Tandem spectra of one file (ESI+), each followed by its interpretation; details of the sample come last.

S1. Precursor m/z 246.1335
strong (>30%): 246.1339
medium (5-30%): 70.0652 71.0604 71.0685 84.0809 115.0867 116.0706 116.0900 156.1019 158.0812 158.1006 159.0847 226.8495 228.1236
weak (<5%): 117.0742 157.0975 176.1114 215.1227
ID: Mass differences fit H2O to 228.1236, C6H10O5 to 84.0809. Best ion formula, uncertain: C11H20NO5+. The call may need more than this one scan. CE 30.

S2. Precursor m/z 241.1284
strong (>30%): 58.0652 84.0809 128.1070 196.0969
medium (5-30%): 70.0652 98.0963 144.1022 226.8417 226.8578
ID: Fragments with one fitting formula: 144.1022 C7H14NO2+, 128.1070 C7H14NO+, 98.0963 C6H12N+, 84.0809 C5H10N+, 70.0652 C4H8N+, 58.0652 C3H8N+. Commonly read as 84.0809 (lysine or pipecolate immonium), 70.0652 (proline immonium), though other structures fit. CE 30.

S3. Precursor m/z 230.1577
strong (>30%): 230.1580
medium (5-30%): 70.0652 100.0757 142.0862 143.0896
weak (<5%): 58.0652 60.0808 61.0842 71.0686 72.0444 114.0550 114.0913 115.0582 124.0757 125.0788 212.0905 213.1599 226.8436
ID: [M]+ of C11H21N2O3; best candidate, uncertain: Tmap, CC(C(=O)N1CCCC1C(=O)[O-])[N+](C)(C)C. Class: Carboxylic acids and derivatives. What was isolated is the M+1 isotope of that ion. (p = 0.65). CE 30.

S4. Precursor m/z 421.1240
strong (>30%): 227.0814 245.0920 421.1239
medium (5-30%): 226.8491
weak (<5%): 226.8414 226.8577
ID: Mass differences fit C6H8O6 to 245.0920. Best ion formula, uncertain: C19H21N2O9+. (p = 0.66). CE 30.

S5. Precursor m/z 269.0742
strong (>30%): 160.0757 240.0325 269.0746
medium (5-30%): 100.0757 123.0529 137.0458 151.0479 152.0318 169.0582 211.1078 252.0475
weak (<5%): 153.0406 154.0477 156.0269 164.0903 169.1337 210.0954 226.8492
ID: Mass differences fit NH3 to 252.0475. Fragments with one fitting formula: 137.0458 C5H5N4O+, 100.0757 C5H10NO+. CE 30.

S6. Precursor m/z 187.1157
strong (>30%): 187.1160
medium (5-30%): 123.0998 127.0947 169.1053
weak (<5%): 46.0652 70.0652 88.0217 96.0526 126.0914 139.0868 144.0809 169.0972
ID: Mass differences fit H2O to 169.1053, C2H4O2 to 127.0947, CH2O2 + H2O to 123.0998. Ion formula C9H16NO3+; adduct and structure open. What was isolated is the M+1 isotope of that ion. CE 30.

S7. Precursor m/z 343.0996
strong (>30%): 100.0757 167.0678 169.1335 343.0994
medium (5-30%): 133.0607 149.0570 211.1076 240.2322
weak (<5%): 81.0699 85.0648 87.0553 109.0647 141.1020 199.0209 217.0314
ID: Mass differences fit C6H8O6 to 167.0678. Fragments: 167.0678 C7H12NaO3+, 149.0570 C7H10NaO2+, 85.0648 C5H9O+. Ion C13H20NaO9+, likely [M+Na]+ of C13H20O9; structure open. CE 30.

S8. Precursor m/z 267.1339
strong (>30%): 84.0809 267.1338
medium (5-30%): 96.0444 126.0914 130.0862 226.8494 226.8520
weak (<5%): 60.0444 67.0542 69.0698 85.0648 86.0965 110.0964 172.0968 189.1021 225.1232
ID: Ion C13H19N2O4+, likely [M+H]+ of C13H18N2O4; structure open. Class: Carboxylic acids and derivatives. (p = 0.71). CE 30.
Structure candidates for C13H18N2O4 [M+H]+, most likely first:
- CC(=O)NC(CCCCn1ccc(=O)cc1)C(=O)O (in silico): 0.12
- CC(=O)NC(CCCC[n+]1cccc(O)c1)C(=O)[O-] (in silico): 0.03
- none of these: 0.85

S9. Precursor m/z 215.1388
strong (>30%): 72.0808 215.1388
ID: Ion C10H19N2O3+, likely [M+H]+ of C10H18N2O3; structure open. Class: Carboxylic acids and derivatives. A better scan would help confirm this. (p = 0.91). CE 30.
Structure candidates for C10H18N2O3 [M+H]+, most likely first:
- 1-[2-(propylamino)acetyl]pyrrolidine-2-carboxylic acid, CCCNCC(=O)N1CCCC1C(=O)O: 0.06
- Valylproline, CC(C)C(N)C(=O)N1CCCC1C(=O)O: 0.05
- 1-[2-(propan-2-ylamino)acetyl]pyrrolidine-2-carboxylic acid, CC(C)NCC(=O)N1CCCC1C(=O)O: 0.03
- none of these: 0.86

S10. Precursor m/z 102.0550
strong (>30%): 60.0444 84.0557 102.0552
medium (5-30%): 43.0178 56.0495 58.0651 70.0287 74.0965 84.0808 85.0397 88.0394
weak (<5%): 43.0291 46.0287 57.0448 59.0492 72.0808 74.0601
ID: Mass differences fit C2H2O to 60.0444. Main product ions: 88.0394 C3H6NO2+, 60.0444 C2H6NO+. Ion formula C4H8NO2+; adduct and structure open. CE 30.

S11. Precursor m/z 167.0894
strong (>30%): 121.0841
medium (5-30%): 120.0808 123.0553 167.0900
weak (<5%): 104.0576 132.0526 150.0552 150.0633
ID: Mass differences fit CH2O2 to 121.0841. Ion formula C9H12NO2+; adduct and structure open. What was isolated is the M+1 isotope of that ion. CE 30.

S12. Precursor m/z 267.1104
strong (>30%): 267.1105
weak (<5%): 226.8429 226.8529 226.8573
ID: Ion formula C11H20KN2O3+; adduct and structure open. This ion alone may not settle the call. CE 30.

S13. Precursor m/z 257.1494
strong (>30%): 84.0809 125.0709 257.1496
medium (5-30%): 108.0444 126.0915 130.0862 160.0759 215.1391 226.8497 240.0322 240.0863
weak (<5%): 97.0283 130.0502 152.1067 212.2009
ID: Mass differences fit C2H2O to 215.1391. Main product ions: 125.0709 C6H9N2O+, 84.0809 C5H10N+. Best ion formula, uncertain: C12H21N2O4+. (p = 0.64). CE 30.

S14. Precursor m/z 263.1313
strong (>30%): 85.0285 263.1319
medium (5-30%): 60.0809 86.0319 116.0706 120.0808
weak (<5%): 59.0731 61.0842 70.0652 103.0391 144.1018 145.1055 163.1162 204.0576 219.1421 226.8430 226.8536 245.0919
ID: Probably CAR 4:1;O2, C11H19NO6, as [M+H]+. What was isolated is the M+1 isotope of that ion. (p = 0.73). CE 30.

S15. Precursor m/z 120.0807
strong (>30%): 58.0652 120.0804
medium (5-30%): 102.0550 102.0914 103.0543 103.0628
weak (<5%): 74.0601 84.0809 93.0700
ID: Mass differences fit NH3 to 103.0543. Ion formula C8H10N+; adduct and structure open. Possibly formed in the source. CE 30.

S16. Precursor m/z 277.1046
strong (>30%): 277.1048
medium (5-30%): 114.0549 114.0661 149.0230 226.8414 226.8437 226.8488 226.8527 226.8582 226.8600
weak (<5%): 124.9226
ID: Fragments with one fitting formula: 114.0661 C4H8N3O+, 114.0549 C5H8NO2+. CE 30.

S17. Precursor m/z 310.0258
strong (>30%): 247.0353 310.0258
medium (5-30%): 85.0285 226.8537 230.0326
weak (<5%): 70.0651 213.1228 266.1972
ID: Fragments with one fitting formula: 85.0285 C4H5O2+, 70.0651 C4H8N+. Formula candidates: C9H13ClN3O5S+ 0.21. CE 30.

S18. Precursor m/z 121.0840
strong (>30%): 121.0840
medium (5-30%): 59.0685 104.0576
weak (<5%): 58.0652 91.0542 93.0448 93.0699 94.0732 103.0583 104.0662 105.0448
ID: Mass differences fit NH3 to 104.0576, HCN to 94.0732. CE 30.

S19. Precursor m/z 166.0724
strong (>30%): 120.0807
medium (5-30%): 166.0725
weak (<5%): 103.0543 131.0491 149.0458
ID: Best ion formula, uncertain: C6H8N5O+. Much of the strong signal is not assigned to this ion. CE 30.

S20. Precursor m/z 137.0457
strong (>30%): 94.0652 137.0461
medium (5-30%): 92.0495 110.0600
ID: Ion C5H5N4O+, likely [M+H]+ of C5H4N4O; structure open. CE 30.

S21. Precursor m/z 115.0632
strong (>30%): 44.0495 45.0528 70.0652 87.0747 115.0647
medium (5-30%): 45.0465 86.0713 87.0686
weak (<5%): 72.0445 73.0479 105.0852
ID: Mass differences fit CO to 87.0686. Fragments with one fitting formula: 70.0652 C4H8N+, 44.0495 C2H6N+. Commonly read as 70.0652 (proline immonium), though other structures fit. CE 30.

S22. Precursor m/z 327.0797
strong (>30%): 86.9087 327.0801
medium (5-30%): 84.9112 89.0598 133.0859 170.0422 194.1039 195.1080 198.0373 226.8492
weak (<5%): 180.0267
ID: Mass differences fit C5H7NO3 to 198.0373. Fragments with one fitting formula: 133.0859 C6H13O3+, 89.0598 C4H9O2+. CE 30.

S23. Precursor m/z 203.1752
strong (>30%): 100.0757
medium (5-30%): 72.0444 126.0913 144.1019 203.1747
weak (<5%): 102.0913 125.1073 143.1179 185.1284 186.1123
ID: Fragment formulas: 144.1019 C7H14NO2+, 126.0913 C7H12NO+, 100.0757 C5H10NO+, 72.0444 C3H6NO+. Ion C10H23N2O2+, likely [M+H]+ of C10H22N2O2; structure open. (p = 0.74). CE 30.

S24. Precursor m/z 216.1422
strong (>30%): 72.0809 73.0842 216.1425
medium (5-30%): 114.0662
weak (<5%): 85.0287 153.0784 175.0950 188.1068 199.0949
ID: Fragments with one fitting formula: 72.0809 C4H10N+. CE 30.

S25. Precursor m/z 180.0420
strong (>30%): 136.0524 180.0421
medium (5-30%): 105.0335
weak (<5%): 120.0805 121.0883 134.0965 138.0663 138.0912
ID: Mass differences fit CO2 to 136.0524. Best ion formula, uncertain: C7H11KNO2+. This ion alone may not settle the call. (p = 0.88). CE 30.
